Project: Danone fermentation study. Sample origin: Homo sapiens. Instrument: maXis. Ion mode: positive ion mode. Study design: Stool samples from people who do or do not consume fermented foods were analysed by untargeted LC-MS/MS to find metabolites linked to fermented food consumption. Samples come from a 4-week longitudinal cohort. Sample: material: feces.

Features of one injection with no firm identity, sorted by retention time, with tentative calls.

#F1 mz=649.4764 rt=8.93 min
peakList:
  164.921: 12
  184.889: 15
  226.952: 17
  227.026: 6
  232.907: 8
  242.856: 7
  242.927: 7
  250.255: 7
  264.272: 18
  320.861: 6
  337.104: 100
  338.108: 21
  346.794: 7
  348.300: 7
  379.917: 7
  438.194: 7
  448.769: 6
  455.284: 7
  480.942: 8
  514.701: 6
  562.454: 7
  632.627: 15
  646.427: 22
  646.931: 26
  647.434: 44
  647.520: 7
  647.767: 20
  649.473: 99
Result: Best ion formula, uncertain: C35H66N2NaO7+. This ion alone may not settle the call.

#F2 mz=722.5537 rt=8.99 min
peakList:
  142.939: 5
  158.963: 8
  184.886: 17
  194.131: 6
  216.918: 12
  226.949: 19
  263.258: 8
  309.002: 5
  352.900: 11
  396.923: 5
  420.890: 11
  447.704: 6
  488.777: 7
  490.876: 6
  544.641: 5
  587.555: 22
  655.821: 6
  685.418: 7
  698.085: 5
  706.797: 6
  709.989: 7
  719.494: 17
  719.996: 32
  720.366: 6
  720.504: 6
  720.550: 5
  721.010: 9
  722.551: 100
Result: Ion formula C40H77NNaO8+; adduct and structure open. This ion alone may not settle the call.

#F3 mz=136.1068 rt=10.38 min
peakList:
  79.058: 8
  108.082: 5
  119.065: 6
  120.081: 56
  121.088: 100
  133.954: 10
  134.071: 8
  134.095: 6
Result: Unassigned.
